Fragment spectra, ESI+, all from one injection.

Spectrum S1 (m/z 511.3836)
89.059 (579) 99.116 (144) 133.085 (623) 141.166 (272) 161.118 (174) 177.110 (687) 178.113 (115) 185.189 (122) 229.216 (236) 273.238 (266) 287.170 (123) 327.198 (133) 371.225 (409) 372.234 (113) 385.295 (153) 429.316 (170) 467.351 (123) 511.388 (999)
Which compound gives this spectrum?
Fragments with one fitting formula: 99.116 C7H15+, 89.059 C4H9O2+. It comes off at 367 s.

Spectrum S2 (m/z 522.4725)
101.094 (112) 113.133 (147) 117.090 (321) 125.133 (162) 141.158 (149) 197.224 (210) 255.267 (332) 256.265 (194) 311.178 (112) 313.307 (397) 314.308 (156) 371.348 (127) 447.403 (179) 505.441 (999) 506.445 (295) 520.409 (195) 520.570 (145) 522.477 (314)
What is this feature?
Fragments with one fitting formula: 125.133 C9H17+, 113.133 C8H17+. It comes off at 531 s.

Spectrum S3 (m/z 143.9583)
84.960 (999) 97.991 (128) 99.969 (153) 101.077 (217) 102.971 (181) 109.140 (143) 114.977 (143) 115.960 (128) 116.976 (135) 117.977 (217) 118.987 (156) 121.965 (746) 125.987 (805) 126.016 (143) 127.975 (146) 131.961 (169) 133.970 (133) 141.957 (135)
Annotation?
Likely inorganic or metal-containing ion. It comes off at 599 s.

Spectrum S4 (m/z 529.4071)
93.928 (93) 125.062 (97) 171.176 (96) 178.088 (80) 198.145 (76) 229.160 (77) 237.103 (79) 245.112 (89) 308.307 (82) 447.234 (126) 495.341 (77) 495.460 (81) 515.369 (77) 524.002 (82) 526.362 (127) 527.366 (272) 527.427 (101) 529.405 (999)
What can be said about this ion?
Ion formula probably C28H58NaO7+. Another ion of the same compound would help confirm this. It comes off at 490 s.

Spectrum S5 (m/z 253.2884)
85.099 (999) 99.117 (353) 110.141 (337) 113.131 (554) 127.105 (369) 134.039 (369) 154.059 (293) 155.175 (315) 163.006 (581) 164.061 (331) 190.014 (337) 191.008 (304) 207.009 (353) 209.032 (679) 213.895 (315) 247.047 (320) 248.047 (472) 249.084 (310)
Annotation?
Ion formula probably C18H37+. Some main peaks are unassigned, so the spectrum may be mixed. It comes off at 525 s.

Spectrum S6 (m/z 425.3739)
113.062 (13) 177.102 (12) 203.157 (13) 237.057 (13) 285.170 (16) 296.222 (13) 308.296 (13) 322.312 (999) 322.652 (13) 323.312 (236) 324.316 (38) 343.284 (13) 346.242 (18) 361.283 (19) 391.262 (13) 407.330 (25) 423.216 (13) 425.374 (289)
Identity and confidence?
Tentatively CCCCCCCCC=CCCCCCCCC(=O)NCCC[N+](C)(C)CC(=O)[O-] or a related isomer (C25H48N2O3, [M+H]+). It comes off at 369 s.
Peaks: m/z 322.312 C21H40NO+; m/z 425.374 precursor
Candidates for C25H48N2O3 [M+H]+, with the chance of each: 0.67 CCCCCCCCC=CCCCCCCCC(=O)NCCC[N+](C)(C)CC(=O)[O-]; 0.33 other

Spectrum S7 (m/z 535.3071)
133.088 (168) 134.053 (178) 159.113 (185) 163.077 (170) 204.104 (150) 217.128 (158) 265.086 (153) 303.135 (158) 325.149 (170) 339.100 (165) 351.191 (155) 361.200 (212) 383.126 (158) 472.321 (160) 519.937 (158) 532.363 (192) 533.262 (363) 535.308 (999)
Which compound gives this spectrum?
Ion formula probably C24H48NaO11+. Another ion of the same compound would help confirm this. Some main peaks are unassigned, so the spectrum may be mixed. It comes off at 231 s.

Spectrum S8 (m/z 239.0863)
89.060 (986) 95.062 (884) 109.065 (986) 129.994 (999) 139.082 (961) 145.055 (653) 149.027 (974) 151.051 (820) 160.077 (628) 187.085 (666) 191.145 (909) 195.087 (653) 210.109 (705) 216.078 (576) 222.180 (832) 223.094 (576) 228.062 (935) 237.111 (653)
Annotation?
Fragments with one fitting formula: 109.065 C7H9O+. It comes off at 222 s.

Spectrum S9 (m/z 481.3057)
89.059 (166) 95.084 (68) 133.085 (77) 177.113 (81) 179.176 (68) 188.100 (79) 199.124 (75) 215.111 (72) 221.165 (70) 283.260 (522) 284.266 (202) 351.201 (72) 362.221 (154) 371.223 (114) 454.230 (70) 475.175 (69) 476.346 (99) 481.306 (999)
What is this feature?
Fragments with one fitting formula: 89.059 C4H9O2+. It comes off at 456 s.

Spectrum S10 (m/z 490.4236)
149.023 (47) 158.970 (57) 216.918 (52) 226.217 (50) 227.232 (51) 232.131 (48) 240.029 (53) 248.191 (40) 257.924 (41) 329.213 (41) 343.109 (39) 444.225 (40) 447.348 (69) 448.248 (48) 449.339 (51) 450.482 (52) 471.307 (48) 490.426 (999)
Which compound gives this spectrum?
Ion formula probably C29H57NNaO3+. Another ion of the same compound would help confirm this. It comes off at 574 s.

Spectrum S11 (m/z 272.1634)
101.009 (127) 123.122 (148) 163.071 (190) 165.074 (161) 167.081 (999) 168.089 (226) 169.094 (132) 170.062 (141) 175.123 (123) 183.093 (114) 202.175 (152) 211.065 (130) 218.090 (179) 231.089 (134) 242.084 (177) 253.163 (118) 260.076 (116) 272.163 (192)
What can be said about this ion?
Ion formula probably C17H22NO2+. Some main peaks are unassigned, so the spectrum may be mixed. It comes off at 239 s.

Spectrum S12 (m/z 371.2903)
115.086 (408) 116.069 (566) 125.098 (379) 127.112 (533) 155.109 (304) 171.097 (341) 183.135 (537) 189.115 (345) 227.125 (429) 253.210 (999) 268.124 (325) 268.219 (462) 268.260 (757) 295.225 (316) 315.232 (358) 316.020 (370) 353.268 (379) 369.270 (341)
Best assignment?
Fragments with one fitting formula: 115.086 C5H11N2O+. It comes off at 342 s.

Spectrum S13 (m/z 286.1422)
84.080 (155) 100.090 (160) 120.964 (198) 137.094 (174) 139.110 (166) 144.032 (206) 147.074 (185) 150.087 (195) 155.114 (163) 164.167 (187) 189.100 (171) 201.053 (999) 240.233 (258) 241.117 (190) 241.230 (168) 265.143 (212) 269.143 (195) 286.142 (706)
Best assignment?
[M+H]+ of C17H19NO3; best candidate, uncertain: Piperine, O=C(C=CC=Cc1ccc2c(c1)OCO2)N1CCCCC1. Some main peaks are unassigned, so the spectrum may be mixed. It comes off at 308 s.

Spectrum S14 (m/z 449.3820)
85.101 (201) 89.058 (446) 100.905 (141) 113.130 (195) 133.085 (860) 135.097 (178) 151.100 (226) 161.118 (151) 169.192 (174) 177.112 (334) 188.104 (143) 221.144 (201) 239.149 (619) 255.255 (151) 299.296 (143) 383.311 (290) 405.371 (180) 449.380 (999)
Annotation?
Ion C25H53O6+, likely [M+H]+ of C25H52O6; structure open. Some main peaks are unassigned, so the spectrum may be mixed. It comes off at 471 s.

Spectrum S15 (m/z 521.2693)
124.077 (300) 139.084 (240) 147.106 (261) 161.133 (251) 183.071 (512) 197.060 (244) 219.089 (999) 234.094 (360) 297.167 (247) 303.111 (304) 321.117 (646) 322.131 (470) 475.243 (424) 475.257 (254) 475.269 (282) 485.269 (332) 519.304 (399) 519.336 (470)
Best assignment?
Fragments with one fitting formula: 161.133 C12H17+. It comes off at 263 s.

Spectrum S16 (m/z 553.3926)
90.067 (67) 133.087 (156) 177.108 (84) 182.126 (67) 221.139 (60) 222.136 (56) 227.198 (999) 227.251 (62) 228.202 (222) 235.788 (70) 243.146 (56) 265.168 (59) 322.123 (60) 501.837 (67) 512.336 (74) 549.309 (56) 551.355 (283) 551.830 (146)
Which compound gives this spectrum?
Ion C28H57O10+, likely [M+H]+ of C28H56O10; structure open. Some main peaks are unassigned, so the spectrum may be mixed. It comes off at 389 s.

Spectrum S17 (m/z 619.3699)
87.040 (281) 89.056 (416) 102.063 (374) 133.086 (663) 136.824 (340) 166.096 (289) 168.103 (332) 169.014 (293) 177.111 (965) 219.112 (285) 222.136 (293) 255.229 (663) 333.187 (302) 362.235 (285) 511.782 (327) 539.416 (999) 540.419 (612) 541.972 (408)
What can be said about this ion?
Mass differences fit SO3 to 539.416. It comes off at 386 s.

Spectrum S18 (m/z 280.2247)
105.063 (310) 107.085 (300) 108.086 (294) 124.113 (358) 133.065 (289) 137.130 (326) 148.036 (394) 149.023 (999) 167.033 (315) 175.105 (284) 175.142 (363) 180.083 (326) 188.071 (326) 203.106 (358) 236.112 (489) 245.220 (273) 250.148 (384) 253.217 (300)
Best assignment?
Unassigned. It comes off at 352 s.

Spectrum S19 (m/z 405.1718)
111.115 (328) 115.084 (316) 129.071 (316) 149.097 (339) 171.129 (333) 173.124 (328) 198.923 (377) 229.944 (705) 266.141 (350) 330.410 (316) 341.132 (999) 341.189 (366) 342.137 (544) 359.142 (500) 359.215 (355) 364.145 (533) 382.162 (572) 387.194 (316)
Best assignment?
Fragments with one fitting formula: 111.115 C8H15+. It comes off at 318 s.

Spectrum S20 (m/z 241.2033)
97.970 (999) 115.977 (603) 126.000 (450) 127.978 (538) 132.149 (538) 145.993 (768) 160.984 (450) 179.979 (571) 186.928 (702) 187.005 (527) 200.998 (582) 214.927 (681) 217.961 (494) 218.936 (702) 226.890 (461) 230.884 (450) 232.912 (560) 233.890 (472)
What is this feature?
Fragments with one fitting formula: 132.149 C6H18N3+. It comes off at 599 s.

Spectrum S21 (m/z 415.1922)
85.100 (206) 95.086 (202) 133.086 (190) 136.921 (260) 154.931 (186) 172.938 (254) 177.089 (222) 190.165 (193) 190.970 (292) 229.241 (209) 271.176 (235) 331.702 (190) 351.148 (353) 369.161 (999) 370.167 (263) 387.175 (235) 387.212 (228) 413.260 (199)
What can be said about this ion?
Fragments with one fitting formula: 95.086 C7H11+, 85.100 C6H13+. It comes off at 370 s.

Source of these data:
Source: Homo sapiens
Acquired on: maXis
Sample: clinical group: healthy; material: skin swab, index finger; method: C18 reverse phase, ESI positive, maXis Impact HD; extract: ethanol-water (1:1)
Data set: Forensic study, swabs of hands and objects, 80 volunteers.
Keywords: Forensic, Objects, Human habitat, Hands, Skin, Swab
